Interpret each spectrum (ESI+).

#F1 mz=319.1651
108.0788:63[C7H10N+] 134.0583:24[C8H8NO+] 138.0895:30[C8H12NO+] 148.0742:100[C9H10NO+] 166.0856:76[C9H12NO2+] 168.1002:32[C9H14NO2+] 180.1009:60[C10H14NO2+] 194.0789:40[C10H12NO3+] 216.1010:33[C13H14NO2+] 258.1122:38
Result: C17H23N2O4+; most likely C17H22N2O4 as [M+H]+. No structure assigned. A better scan would help confirm this. Elutes at 3.4 min.

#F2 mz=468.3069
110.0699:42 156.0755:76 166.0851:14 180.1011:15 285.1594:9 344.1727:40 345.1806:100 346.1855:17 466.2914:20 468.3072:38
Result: Best ion formula, uncertain: C24H42N3O6+. A better scan would help confirm this. Elutes at 3.5 min.

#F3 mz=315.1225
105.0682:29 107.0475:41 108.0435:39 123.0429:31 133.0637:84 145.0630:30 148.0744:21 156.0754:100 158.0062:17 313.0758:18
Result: Best ion formula, uncertain: C18H19O5+. Some main peaks are unassigned, so the spectrum may be mixed. Elutes at 3.5 min.

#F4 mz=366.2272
120.0790:13 133.1019:12 137.0583:100[C8H9O2+] 138.0601:12 149.0576:16[C9H9O2+] 180.1004:34[C10H14NO2+] 195.1373:28[C12H19O2+] 349.2065:18 364.2469:20 366.2304:18
Result: C20H32NO5+; most likely C20H31NO5 as [M+H]+. No structure assigned. Elutes at 3.5 min.
Candidates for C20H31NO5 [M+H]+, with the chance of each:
0.40 COc1cc(CNC(=O)CCCCCCCCCCC(=O)O)ccc1O
0.11 COC(=O)N1CC(c2ccc(OC)c(OC(C)(C)C)c2)C(C)(C(C)O)C1
0.49 none of these

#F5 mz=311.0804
92.0484:12[C6H6N+ (piece *c1ccc(N)cc1)] 108.0430:42[C6H6NO+] 154.0599:12[C6H8N3O2+ (piece *Nc1cc(OC)nc(OC)n1)] 155.0673:8 156.0099:41[C6H6NO2S+ (piece *S(=O)(=O)c1ccc(N)cc1)] 156.0755:100[C6H10N3O2+ (piece *Nc1cc(OC)nc(OC)n1)] 173.0566:9 218.0220:9[C6H8N3O4S+ (piece *S(=O)(=O)Nc1cc(OC)nc(OC)n1)] 245.1022:12[C12H13N4O2+ (H2O2S lost)] 311.0804:14[precursor]
Result: [M+H]+ of C12H14N4O4S, probably Sulfadimethoxine, COc1cc(NS(=O)(=O)c2ccc(N)cc2)nc(OC)n1. Elutes at 3.5 min.
Candidates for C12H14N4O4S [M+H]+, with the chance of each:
0.79 Sulfadimethoxine, COc1cc(NS(=O)(=O)c2ccc(N)cc2)nc(OC)n1
0.09 sulphamoprine, COc1cc(OC)nc(NS(=O)(=O)c2ccc(N)cc2)n1
0.05 Sulfadoxine, COc1ncnc(NS(=O)(=O)c2ccc(N)cc2)c1OC
0.07 none of these

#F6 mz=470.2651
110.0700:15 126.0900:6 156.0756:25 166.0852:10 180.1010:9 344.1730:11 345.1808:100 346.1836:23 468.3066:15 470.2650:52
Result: Candidate ion formulas, none certain: C26H36N3O5+ (score 0.16, explains 84%). Elutes at 3.5 min.

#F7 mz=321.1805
83.0846:19[C6H11+] 108.0798:82[C7H10N+] 126.0900:33[C7H12NO+] 136.0742:92[C8H10NO+] 150.0898:100[C9H12NO+] 168.1009:73[C9H14NO2+] 178.0856:38[C10H12NO2+] 196.0961:31[C10H14NO3+] 233.1624:12[C14H21N2O+ (C3H4O3 lost)] 275.1759:11
Result: C17H25N2O4+; most likely C17H24N2O4 as [M+H]+. No structure assigned. A better scan would help confirm this. Elutes at 3.5 min.

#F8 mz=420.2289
126.0902:5[C7H12NO+] 180.1011:3 235.1227:4 236.1289:3 294.1370:11[C23H18+•] 295.1440:100[C23H19+] 296.1468:22 420.2296:3
Result: Best ion formula, uncertain: C25H30N3O3+. Elutes at 3.6 min.

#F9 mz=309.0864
108.0433:9[C6H6NO+] 156.0094:10 156.0756:24 206.0822:17[C14H10N2+•] 207.0898:12[C14H11N2+] 235.0855:8[C15H11N2O+ (C2H2O3 lost)] 263.0809:100[C16H11N2O2+ (CH2O2 lost)] 264.0828:14 281.0922:9 309.0876:5[precursor]
Result: [M+H]+ of C17H12N2O4, probably Flazin, O=C(O)c1cc2c([nH]c3ccccc32)c(-c2ccc(CO)o2)n1. Elutes at 3.6 min.
Candidates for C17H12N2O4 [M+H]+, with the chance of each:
0.79 Flazin, O=C(O)c1cc2c([nH]c3ccccc32)c(-c2ccc(CO)o2)n1
0.21 none of these

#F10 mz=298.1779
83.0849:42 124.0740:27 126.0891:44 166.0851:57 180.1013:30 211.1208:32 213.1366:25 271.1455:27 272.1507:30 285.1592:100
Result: Small ions: 83.0849 C6H11+. Elutes at 3.7 min.

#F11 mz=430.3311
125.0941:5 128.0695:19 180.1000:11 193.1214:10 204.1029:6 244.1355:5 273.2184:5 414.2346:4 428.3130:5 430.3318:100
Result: Candidate ion formulas, none certain: C27H44NO3+ (score 0.70, explains 65%). The first would be C27H43NO3 as [M+H]+. If C27H44NO3+: assigned ions: 273.2184 C19H29O+, 193.1214 C12H17O2+, 180.1000 C10H14NO2+, 128.0695 C6H10NO2+, 125.0941 C8H13O+. Elutes at 3.7 min.

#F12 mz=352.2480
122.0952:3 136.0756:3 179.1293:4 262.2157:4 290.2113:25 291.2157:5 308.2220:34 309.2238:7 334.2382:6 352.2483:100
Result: Small ions: 136.0756 C8H10NO+, 122.0952 C8H12N+. Elutes at 3.7 min.

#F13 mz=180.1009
106.0638:21[C7H8N+ (C3H6O2 lost)] 107.0729:6 119.0714:3 120.0789:100 121.0860:85 134.0946:5[C9H12N+ (CH2O2 lost)] 162.0894:8[C10H12NO+ (H2O lost)] 180.1004:22[precursor]
Result: C10H14NO2+; most likely C10H13NO2 as [M+H]+. No structure assigned. Likely class: Pyridines and derivatives. Elutes at 3.7 min.

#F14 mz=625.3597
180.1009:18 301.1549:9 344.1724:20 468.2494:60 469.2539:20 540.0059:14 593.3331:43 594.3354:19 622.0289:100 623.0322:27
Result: C34H49N4O7+; most likely C34H48N4O7 as [M+H]+. No structure assigned. Elutes at 3.7 min.

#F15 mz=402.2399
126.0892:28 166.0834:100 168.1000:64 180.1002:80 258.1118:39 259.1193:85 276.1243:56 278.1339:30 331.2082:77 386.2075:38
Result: Unassigned. Elutes at 3.8 min.

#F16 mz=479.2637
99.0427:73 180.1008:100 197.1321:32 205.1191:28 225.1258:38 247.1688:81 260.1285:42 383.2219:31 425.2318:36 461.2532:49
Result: Candidate ion formulas, none certain: C27H35N4O4+ (score 0.32, explains 92%). Elutes at 3.8 min.

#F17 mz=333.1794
232.1106:100[C17H14N+] 233.1143:19 243.1462:36[C15H19N2O+ (C3H6O3 lost)] 245.1269:37[C14H17N2O2+ (C4H8O2 lost)] 257.1645:35 260.1529:21 274.2162:24 292.2260:17 301.1560:16 302.1607:24[C17H22N2O3+•]
Result: C18H25N2O4+; most likely C18H24N2O4 as [M+H]+. No structure assigned. A better scan would help confirm this. Elutes at 3.8 min.

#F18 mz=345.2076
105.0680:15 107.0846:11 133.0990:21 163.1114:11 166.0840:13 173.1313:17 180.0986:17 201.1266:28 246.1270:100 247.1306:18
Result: Best ion formula, uncertain: C21H29O4+. A better scan would help confirm this. Elutes at 3.8 min.

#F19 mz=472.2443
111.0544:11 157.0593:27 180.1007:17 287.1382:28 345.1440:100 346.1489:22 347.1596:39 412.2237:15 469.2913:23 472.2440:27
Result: Candidate ion formulas, none certain: C25H34N3O6+ (score 0.13, explains 79%). Small ions: 111.0544 C5H7N2O+. Elutes at 3.8 min.

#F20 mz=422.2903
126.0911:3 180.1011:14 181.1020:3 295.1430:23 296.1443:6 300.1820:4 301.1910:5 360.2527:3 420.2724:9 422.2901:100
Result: Small ions: 126.0911 C7H12NO+. Elutes at 3.8 min.

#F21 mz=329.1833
84.0791:1[C5H10N+] 126.0905:1[C7H12NO+] 133.1000:1[C10H13+] 148.0726:13[C7H11NNaO+] 149.0759:2 204.0985:5[C10H15NNaO2+] 228.1371:2[C15H18NO+] 232.1113:3 257.1646:3 329.1832:100[precursor]
Result: Best ion formula, uncertain: C17H26N2NaO3+. A better scan would help confirm this. Elutes at 3.9 min.

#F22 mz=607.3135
124.0741:5[C7H10NO+] 180.1007:100[C10H14NO2+] 181.1040:12 182.1159:10[C10H16NO2+] 301.1541:10 303.1698:47 304.1740:7 307.2019:7[C22H27O+] 317.1495:6[C22H21O2+] 347.1604:4
Result: C33H43N4O7+; most likely C33H42N4O7 as [M+H]+. No structure assigned. Likely class: Tetrapyrroles and derivatives. Elutes at 3.9 min.

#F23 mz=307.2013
83.0847:6[C6H11+] 122.0951:86[C8H12N+] 123.0988:8 126.0899:8[C7H12NO+] 136.1105:5[C9H14N+] 164.1061:15[C10H14NO+] 180.1009:3 182.1166:100[C10H16NO2+] 183.1201:10 247.1800:15[C15H23N2O+ (C2H4O2 lost)]
Result: Best ion formula, uncertain: C17H27N2O3+. Elutes at 3.9 min.

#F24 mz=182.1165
94.0647:6[C6H8N+ (C4H8O2 lost)] 105.0689:11[C8H9+ (C2H7NO2 lost)] 106.0660:5 107.0714:35[C7H9N+•] 108.0799:39[C7H10N+ (C3H6O2 lost)] 120.0788:35 121.0873:26[C8H11N+•] 122.0947:100[C8H12N+ (C2H4O2 lost)] 123.0988:14 180.1016:15
Result: C10H16NO2+; most likely C10H15NO2 as [M+H]+. No structure assigned. Elutes at 3.9 min.

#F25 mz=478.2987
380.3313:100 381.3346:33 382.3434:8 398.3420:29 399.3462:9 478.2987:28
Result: Best ion formula, uncertain: C27H44NO4S+. Elutes at 3.9 min.

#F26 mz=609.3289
124.0747:5[C7H10NO+] 180.1008:100[C10H14NO2+] 181.1040:12 182.0795:5[C9H12NO3+] 182.1162:13[C10H16NO2+] 301.1549:5[C22H21O+] 303.1701:45 304.1733:9 307.2008:12 482.2287:4[C31H32NO4+]
Result: Best ion formula, uncertain: C33H45N4O7+. Elutes at 3.9 min.
Candidates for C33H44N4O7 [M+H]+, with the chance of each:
0.19 CCC1=C(C)C(Cc2[nH]c(Cc3[nH]c(CC4NC(=O)C(C)=C4CCO)c(C)c3CCC(=O)O)c(CCC(=O)O)c2C)NC1=O
0.81 none of these

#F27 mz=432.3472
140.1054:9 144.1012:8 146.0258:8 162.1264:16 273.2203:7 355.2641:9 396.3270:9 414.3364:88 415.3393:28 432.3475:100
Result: Small ions: 162.1264 C11H16N+, 144.1012 C7H14NO2+. Elutes at 4.0 min.

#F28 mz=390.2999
133.0991:24[C10H13+] 135.0789:24[C9H11O+] 145.0991:27[C11H13+] 159.1152:30[C12H15+] 227.1421:30 292.2258:37[C18H30NO2+ (C6H10O lost)] 309.2581:57 337.2516:60[C24H33O+ (2 H2O + NH3 lost)] 355.2637:100 356.2646:24
Result: C24H40NO3+; most likely C24H39NO3 as [M+H]+. No structure assigned. Likely class: Steroids and steroid derivatives. Elutes at 4.0 min.

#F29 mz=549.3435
299.1749:63[C23H23+] 300.1823:100 301.1865:24 424.2596:15[C30H34NO+] 425.2664:21[C27H37O4+] 426.2724:9 549.3443:27[precursor]
Result: C32H45N4O4+; most likely C32H44N4O4 as [M+H]+. No structure assigned. A better scan would help confirm this. Elutes at 4.0 min.

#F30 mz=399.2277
107.0480:37[C7H7O+] 108.0793:16[C7H10N+] 150.0894:16[C9H12NO+] 168.1005:100[C9H14NO2+] 169.1040:12 200.1272:7[C10H18NO3+] 272.1276:6[C16H18NO3+] 274.1435:15 275.1744:8[C16H23N2O2+] 293.1869:10[C21H25O+]
Result: C23H31N2O4+; most likely C23H30N2O4 as [M+H]+. No structure assigned. Elutes at 4.0 min.

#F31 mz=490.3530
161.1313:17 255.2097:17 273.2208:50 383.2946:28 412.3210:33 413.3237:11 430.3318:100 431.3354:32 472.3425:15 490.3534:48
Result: The ion is C29H48NO5+. Elutes at 4.0 min.

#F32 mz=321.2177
122.0947:7[C8H12N+] 126.0900:8[C7H12NO+] 136.1108:76[C9H14N+] 137.1148:7 178.0323:7 178.1222:7[C11H16NO+] 194.1161:10[C11H16NO2+] 196.1324:100[C11H18NO2+] 197.1362:8 261.1950:11[C16H25N2O+ (C2H4O2 lost)]
Result: Best ion formula, uncertain: C18H29N2O3+. Elutes at 4.1 min.

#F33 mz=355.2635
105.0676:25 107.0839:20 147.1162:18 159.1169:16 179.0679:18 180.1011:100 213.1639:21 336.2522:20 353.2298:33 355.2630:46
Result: The ion is C24H35O2+. A better scan would help confirm this. Some main peaks are unassigned, so the spectrum may be mixed. Elutes at 4.1 min.

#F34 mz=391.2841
105.0683:22[C8H9+] 133.0991:28[C10H13+] 135.1153:21[C10H15+] 147.1155:50[C11H15+] 159.1169:30 161.1320:34[C12H17+] 199.1472:24[C15H19+] 337.2522:20 355.2634:100 356.2671:27
Result: The ion is C24H39O4+. Elutes at 4.1 min.

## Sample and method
Organism: Homo sapiens
MS platform: maXis
Preparation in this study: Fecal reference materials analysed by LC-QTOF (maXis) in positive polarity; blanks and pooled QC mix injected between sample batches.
Material: homogenized human fecal material
Method: positive polarity, maXis Q-TOF
Dataset: NIST Human Fecal Material Standards Positive Polarity Q-TOF
